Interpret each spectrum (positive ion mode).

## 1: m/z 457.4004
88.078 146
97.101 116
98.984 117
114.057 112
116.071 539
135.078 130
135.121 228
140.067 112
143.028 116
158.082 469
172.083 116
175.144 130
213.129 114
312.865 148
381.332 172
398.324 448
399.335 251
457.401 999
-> Fragments with one fitting formula: 158.082 C7H12NO3+, 116.071 C5H10NO2+, 97.101 C7H13+. It comes off at 6.0 min.

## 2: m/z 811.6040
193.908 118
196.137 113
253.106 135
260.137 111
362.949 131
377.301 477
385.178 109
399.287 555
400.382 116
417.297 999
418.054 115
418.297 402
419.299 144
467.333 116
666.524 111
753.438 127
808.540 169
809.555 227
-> The ion is C48H84NaO8+. This scan alone may not settle the call. It comes off at 7.6 min.

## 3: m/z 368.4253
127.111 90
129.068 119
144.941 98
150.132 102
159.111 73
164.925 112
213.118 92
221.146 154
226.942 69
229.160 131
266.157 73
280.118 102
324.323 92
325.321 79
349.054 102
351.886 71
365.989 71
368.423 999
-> Ion formula probably C25H54N+. This scan alone may not settle the call. It comes off at 8.2 min.

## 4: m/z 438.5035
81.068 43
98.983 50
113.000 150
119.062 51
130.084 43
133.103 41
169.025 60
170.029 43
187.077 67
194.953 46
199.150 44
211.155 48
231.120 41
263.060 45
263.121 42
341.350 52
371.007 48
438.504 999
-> Ion formula probably C30H64N+. This scan alone may not settle the call. It comes off at 8.7 min.

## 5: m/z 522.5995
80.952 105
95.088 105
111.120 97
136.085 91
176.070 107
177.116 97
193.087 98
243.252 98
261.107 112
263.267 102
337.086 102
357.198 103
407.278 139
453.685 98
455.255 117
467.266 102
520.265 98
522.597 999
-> Ion formula probably C36H76N+. This scan alone may not settle the call. Some main peaks are unassigned, so the spectrum may be mixed. It comes off at 10.4 min.

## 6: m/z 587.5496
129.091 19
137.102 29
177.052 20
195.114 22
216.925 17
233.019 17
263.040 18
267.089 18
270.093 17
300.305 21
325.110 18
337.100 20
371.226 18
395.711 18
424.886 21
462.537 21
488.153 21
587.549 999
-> Ion formula probably C36H72N2NaO2+. This ion alone may not settle the call. It comes off at 10.5 min.

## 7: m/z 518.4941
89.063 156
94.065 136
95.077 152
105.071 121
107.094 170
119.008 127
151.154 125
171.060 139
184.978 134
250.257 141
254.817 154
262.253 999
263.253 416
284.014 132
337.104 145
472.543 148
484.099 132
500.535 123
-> Fragments with one fitting formula: 94.065 C6H8N+. It comes off at 10.6 min.

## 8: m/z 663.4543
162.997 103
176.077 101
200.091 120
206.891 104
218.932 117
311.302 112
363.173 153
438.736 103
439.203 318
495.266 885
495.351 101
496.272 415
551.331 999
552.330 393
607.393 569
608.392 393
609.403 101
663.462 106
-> Tentatively Tris(2,4-di-tert-butylphenyl)phosphate, CC(C)(C)c1ccc(OP(=O)(Oc2ccc(C(C)(C)C)cc2C(C)(C)C)Oc2ccc(C(C)(C)C)cc2C(C)(C)C)c(C(C)(C)C)c1 or a related isomer (C42H63O4P, [M+H]+). Likely class: Organic phosphoric acids and derivatives. (p = 0.58). It comes off at 11.1 min.
Structure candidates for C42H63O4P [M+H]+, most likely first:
20% Tris(2,4-di-tert-butylphenyl)phosphate, CC(C)(C)c1ccc(OP(=O)(Oc2ccc(C(C)(C)C)cc2C(C)(C)C)Oc2ccc(C(C)(C)C)cc2C(C)(C)C)c(C(C)(C)C)c1
80% something else

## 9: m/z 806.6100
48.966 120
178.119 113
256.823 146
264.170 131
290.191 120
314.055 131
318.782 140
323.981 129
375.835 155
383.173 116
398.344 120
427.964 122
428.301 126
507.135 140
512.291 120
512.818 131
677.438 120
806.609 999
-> Ion formula probably C45H85NNaO9+. This ion alone may not settle the call. It comes off at 11.3 min.

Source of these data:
Species named by the depositors: Porites
MS platform: maXis
Method: maXis QTOF
Title: Coral Interface Metabolomics
Accession: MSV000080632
